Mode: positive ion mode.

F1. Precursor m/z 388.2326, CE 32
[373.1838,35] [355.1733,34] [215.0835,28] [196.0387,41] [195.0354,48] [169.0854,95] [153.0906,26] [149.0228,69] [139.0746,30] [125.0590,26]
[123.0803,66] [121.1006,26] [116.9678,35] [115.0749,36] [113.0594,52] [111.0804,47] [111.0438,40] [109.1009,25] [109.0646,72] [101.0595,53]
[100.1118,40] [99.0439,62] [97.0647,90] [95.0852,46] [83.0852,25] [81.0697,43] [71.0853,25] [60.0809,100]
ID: Tentative composition C19H34NO7+. This ion alone may not settle the call. The spectrum may be mixed. Retention 11.6 min.

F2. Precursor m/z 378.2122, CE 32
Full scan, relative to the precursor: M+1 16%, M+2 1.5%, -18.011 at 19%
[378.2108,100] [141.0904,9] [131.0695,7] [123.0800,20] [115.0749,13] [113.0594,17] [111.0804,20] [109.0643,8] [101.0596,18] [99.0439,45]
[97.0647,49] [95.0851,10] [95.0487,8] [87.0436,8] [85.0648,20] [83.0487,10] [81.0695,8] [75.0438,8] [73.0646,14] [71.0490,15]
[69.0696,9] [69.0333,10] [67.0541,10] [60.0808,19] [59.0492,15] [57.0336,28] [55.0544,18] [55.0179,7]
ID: The ion is C17H32NO8+. This scan alone may not settle the call. Retention 12.0 min.

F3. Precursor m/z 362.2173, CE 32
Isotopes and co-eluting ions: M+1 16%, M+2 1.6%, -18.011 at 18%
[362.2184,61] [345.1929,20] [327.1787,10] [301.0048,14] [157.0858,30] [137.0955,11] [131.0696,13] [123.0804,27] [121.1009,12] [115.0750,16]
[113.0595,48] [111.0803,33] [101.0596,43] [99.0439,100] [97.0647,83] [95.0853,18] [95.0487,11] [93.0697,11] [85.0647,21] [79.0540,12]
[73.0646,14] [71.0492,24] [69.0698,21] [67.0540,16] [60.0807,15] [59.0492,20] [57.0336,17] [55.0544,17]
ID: Tentative composition C17H32NO7+. This scan alone may not settle the call. Retention 12.0 min.

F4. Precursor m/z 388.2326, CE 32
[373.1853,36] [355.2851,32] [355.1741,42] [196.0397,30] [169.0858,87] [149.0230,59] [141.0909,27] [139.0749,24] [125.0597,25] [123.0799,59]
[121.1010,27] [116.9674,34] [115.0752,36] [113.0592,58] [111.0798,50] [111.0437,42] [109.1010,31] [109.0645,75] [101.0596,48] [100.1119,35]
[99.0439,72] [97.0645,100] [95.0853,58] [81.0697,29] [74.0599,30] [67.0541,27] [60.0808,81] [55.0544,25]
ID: Tentative composition C19H34NO7+. This ion alone may not settle the call. The spectrum may be mixed. Retention 12.1 min.

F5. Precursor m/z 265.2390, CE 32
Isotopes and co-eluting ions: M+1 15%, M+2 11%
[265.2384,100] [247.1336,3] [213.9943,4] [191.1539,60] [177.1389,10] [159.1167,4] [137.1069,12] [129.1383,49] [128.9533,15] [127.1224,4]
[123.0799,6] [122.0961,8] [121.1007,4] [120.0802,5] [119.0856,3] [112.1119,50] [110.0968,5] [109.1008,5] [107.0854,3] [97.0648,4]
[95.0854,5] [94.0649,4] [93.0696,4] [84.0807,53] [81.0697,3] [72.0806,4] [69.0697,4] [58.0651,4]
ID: Ion C15H29N4+, likely [M+H]+ of C15H28N4; structure open. Retention 12.2 min.
Candidates for C15H28N4 [M+H]+, with the chance of each: 0.17 NCCCNCCCCNCCCc1cccnc1 (in silico); 0.83 something else

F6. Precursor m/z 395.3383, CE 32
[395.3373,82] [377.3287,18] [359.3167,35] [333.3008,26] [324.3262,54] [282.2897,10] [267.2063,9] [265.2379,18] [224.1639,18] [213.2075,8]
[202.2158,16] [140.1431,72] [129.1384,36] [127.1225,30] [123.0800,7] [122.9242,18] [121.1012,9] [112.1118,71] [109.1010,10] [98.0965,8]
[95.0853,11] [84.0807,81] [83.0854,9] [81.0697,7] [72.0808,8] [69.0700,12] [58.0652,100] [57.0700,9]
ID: Tentative composition C22H43N4O2+. The spectrum may be mixed. Retention 12.2 min.

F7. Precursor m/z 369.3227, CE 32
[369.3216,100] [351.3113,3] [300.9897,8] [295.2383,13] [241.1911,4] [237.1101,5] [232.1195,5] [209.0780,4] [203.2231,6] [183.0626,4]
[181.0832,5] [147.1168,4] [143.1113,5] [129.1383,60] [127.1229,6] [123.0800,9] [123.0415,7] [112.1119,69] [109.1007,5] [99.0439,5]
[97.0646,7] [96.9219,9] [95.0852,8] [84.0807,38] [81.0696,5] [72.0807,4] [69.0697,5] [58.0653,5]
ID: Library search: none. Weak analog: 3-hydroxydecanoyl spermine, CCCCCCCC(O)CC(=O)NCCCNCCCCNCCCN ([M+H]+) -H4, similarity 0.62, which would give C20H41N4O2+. Candidate ion formulas, none certain: C20H41N4O2+, score 0.80. Top candidate: [M+H]+ of C20H40N4O2. Fragments with one fitting formula: 129.1383 C7H17N2+, 127.1229 C7H15N2+, 112.1119 C7H14N+, 95.0852 C7H11+, 84.0807 C5H10N+. The spectrum may be mixed. Retention 12.2 min.

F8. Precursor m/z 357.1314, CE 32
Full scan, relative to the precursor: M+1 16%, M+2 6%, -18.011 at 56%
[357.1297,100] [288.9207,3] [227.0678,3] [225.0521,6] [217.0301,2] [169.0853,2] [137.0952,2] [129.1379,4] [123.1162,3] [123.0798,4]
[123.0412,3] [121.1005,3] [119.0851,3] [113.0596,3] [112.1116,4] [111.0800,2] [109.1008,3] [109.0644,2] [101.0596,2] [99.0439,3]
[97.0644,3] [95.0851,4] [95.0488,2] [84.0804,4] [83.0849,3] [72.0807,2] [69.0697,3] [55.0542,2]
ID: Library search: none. Candidate ion formulas, none certain: C16H17N6O4+, score 0.10. Fragments with one fitting formula: 129.1379 C7H17N2+, 112.1116 C7H14N+, 109.1008 C8H13+, 95.0851 C7H11+, 84.0804 C5H10N+. Retention 12.3 min.

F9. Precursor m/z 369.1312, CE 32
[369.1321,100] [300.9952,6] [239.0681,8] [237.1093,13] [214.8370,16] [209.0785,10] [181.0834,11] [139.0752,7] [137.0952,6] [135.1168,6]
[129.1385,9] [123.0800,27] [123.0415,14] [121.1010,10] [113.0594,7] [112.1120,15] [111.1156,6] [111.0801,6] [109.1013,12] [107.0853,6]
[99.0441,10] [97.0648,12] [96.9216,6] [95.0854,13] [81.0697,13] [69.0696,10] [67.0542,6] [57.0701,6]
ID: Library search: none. Formula: undetermined. Fragments with one fitting formula: 112.1120 C7H14N+, 109.1013 C8H13+, 95.0854 C7H11+, 81.0697 C6H9+, 69.0696 C5H9+. The spectrum may be mixed. Retention 12.4 min.

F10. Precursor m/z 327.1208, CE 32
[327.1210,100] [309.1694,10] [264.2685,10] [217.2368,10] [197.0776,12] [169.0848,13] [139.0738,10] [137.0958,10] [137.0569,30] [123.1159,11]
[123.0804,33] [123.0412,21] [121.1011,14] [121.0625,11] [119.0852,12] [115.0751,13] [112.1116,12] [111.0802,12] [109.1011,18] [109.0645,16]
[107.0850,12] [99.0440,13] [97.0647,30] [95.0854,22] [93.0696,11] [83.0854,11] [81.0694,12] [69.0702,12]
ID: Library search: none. Formula: undetermined. Fragments with one fitting formula: 119.0852 C9H11+, 109.1011 C8H13+, 95.0854 C7H11+, 81.0694 C6H9+, 69.0702 C5H9+. The spectrum may be mixed. Retention 12.4 min.

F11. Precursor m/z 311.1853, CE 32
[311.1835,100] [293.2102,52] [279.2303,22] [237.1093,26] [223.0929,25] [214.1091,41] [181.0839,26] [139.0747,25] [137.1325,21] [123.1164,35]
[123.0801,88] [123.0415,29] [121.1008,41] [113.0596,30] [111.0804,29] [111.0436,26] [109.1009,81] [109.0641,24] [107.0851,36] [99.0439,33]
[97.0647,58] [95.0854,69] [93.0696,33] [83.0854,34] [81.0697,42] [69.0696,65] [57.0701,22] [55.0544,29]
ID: Tentative composition C17H27O5+. This scan alone may not settle the call. The spectrum may be mixed. Retention 12.5 min.

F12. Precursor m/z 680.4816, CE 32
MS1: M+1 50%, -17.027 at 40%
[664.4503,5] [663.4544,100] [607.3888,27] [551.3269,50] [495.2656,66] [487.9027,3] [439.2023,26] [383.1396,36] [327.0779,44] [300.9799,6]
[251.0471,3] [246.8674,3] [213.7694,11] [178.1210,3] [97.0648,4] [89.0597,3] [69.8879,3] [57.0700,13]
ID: Peaks explained: 663.4544 C42H64O4P+, 607.3888 C38H56O4P+, 551.3269 C34H48O4P+, 495.2656 C30H40O4P+, 439.2023 C26H32O4P+, 383.1396 C22H24O4P+. [M+NH4]+ of C42H63O4P; best candidate, uncertain: Tris(2,4-di-tert-butylphenyl)phosphate, CC(C)(C)c1ccc(OP(=O)(Oc2ccc(C(C)(C)C)cc2C(C)(C)C)Oc2ccc(C(C)(C)C)cc2C(C)(C)C)c(C(C)(C)C)c1. Retention 12.7 min.
Candidates for C42H63O4P [M+NH4]+, with the chance of each: 0.54 Tris(2,4-di-tert-butylphenyl)phosphate, CC(C)(C)c1ccc(OP(=O)(Oc2ccc(C(C)(C)C)cc2C(C)(C)C)Oc2ccc(C(C)(C)C)cc2C(C)(C)C)c(C(C)(C)C)c1; 0.46 something else

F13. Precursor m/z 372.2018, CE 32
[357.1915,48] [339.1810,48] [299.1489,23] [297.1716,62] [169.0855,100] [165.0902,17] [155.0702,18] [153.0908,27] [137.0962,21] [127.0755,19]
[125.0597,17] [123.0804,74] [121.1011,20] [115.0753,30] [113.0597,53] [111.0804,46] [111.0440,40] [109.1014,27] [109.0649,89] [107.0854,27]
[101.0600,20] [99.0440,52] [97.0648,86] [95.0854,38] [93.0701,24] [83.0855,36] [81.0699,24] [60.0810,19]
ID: Assigned ions: 169.0855 C9H13O3+, 109.0649 C7H9O+, 97.0648 C6H9O+. Tentative composition C18H30NO7+. The spectrum may be mixed. Retention 12.8 min.

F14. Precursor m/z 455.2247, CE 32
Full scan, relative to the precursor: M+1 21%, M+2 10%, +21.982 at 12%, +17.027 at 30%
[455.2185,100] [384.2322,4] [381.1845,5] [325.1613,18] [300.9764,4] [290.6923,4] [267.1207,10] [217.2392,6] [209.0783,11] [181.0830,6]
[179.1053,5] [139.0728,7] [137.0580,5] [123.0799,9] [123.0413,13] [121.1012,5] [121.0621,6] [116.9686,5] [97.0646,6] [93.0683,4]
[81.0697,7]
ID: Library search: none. Formula: undetermined. Fragments with one fitting formula: 81.0697 C6H9+. Retention 13.0 min.

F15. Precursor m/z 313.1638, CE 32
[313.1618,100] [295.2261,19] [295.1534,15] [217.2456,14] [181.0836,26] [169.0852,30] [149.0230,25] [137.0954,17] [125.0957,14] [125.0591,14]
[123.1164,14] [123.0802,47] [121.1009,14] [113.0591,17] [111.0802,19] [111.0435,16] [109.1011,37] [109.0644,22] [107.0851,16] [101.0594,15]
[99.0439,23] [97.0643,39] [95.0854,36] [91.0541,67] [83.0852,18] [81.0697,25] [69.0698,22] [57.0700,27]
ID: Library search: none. Formula: undetermined. Fragments with one fitting formula: 109.1011 C8H13+, 95.0854 C7H11+, 91.0541 C7H7+, 81.0697 C6H9+, 57.0700 C4H9+. The spectrum may be mixed. Retention 13.0 min.

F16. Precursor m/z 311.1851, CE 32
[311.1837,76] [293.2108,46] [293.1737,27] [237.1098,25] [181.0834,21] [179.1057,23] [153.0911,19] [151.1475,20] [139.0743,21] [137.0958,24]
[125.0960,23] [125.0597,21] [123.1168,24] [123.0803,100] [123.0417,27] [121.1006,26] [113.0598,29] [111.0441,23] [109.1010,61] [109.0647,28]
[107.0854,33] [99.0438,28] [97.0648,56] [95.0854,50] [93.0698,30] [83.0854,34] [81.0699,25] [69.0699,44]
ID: Assigned ions: 109.1010 C8H13+, 97.0648 C6H9O+. Tentative composition C17H27O5+. The spectrum may be mixed. Retention 13.1 min.

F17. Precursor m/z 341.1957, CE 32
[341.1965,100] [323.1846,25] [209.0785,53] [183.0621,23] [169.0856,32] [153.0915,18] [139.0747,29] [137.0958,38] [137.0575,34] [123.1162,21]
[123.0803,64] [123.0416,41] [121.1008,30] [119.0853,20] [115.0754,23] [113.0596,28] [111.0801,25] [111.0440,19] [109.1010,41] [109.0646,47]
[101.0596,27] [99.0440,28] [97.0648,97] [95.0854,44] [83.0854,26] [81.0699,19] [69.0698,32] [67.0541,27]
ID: Tentative composition C18H29O6+. This ion alone may not settle the call. The spectrum may be mixed. Retention 13.1 min.

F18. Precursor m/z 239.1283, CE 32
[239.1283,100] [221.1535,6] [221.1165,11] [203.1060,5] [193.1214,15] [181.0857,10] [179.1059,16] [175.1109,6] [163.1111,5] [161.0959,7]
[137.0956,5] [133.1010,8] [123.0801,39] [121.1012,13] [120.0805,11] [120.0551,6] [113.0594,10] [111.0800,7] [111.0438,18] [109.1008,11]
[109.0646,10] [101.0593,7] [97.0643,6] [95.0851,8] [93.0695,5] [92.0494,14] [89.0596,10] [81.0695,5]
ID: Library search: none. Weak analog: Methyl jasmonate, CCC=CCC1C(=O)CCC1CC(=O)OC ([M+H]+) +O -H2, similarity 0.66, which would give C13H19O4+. Candidate ion formulas, none certain: C13H19O4+, score 0.93. Top candidate: [M+H]+ of C13H18O4. Under C13H19O4+: fragments: 193.1214 C12H17O2+, 179.1059 C11H15O2+, 111.0438 C6H7O2+, 109.1008 C8H13+. Neutral losses: CH2O2 to 193.1214, C2H4O2 to 179.1059. The spectrum may be mixed. Retention 13.2 min.

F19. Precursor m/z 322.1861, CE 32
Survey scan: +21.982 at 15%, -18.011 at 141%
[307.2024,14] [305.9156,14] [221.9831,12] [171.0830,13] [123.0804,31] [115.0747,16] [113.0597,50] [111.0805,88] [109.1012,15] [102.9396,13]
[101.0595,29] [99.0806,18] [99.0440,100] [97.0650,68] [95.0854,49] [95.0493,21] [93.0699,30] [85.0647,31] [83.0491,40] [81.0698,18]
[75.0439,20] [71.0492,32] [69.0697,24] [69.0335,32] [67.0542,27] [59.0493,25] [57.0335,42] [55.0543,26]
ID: Ion C14H28NO7+, likely [M+NH4]+ of C14H24O7; structure open. Retention 13.3 min.

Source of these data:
Organism or sample type: Mus musculus
MS platform: Thermo Q Exactive HF hybrid Orbitrap
Medium: standard chow diet
Material: liver
Title: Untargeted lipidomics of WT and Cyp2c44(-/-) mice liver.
